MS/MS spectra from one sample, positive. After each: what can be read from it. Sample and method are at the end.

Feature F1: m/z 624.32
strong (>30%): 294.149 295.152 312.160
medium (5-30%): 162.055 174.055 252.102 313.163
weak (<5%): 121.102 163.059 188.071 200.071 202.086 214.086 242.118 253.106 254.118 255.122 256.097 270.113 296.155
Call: No confident match or formula. Retention 379 s.

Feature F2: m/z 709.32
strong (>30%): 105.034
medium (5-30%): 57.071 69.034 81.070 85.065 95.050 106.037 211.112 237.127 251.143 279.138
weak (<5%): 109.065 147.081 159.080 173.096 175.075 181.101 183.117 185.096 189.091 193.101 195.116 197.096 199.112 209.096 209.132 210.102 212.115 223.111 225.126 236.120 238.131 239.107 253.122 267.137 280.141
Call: Small ions: 95.050 C6H7O+, 85.065 C5H9O+, 81.070 C6H9+, 69.034 C4H5O+, 57.071 C4H9+. Retention 385 s.

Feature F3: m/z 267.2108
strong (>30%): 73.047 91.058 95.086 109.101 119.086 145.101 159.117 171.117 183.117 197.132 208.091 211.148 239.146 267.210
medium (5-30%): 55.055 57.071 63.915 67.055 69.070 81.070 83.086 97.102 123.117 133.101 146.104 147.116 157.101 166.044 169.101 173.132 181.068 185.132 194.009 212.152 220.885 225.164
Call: Small ions: 173.132 C13H17+, 171.117 C13H15+, 169.101 C13H13+, 159.117 C12H15+, 157.101 C12H13+, 147.116 C11H15+, 145.101 C11H13+, 133.101 C10H13+, 123.117 C9H15+, 119.086 C9H11+, 109.101 C8H13+, 97.102 C7H13+, 95.086 C7H11+, 83.086 C6H11+, 81.070 C6H9+, 69.070 C5H9+, 67.055 C5H7+, 57.071 C4H9+, 55.055 C4H7+. Retention 385 s.

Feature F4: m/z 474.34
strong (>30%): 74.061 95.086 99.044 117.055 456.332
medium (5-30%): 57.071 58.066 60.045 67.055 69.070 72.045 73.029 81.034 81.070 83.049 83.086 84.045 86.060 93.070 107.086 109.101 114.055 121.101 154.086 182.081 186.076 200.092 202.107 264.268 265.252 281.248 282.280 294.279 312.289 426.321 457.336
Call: Small ions: 117.055 C5H9O3+, 114.055 C5H8NO2+, 109.101 C8H13+, 107.086 C8H11+, 99.044 C5H7O2+, 95.086 C7H11+, 93.070 C7H9+, 86.060 C4H8NO+, 84.045 C4H6NO+, 83.086 C6H11+, 83.049 C5H7O+, 81.070 C6H9+, 81.034 C5H5O+, 74.061 C3H8NO+, 73.029 C3H5O2+, 72.045 C3H6NO+, 69.070 C5H9+, 67.055 C5H7+, 60.045 C2H6NO+, 58.066 C3H8N+, 57.071 C4H9+. Retention 388 s.

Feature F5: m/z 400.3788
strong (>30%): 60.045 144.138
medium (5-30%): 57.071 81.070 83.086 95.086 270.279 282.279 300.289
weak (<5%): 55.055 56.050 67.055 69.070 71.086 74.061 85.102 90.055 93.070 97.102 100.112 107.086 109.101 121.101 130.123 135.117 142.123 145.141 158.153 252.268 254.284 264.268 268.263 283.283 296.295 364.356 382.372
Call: Small ions: 95.086 C7H11+, 83.086 C6H11+, 81.070 C6H9+, 60.045 C2H6NO+, 57.071 C4H9+. Retention 388 s.

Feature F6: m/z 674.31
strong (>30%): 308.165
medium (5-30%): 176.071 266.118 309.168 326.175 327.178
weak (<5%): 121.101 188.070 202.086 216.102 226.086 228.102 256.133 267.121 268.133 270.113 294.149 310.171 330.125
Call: No confident match or formula. Retention 389 s.

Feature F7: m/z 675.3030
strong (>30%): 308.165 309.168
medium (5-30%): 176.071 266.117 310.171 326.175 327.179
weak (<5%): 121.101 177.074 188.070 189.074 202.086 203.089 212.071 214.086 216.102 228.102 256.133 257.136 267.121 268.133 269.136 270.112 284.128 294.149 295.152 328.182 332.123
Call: No annotation. Retention 389 s.

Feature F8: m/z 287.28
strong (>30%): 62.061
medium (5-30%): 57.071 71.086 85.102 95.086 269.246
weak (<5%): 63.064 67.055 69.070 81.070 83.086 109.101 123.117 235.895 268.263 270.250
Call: Small ions: 85.102 C6H13+, 71.086 C5H11+, 62.061 C2H8NO+, 57.071 C4H9+. Retention 391 s.

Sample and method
Source: Euphorbiaceae
MS platform: Q-Exactive Plus
Preparation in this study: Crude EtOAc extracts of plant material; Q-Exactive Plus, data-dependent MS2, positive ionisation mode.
Extract: ethyl acetate
Setting: New Caledonia
Method: Q-Exactive Plus, ddMS2, positive mode
Material: plant crude extract
Study: New Caledonian Euphorbiaceae part1
MassIVE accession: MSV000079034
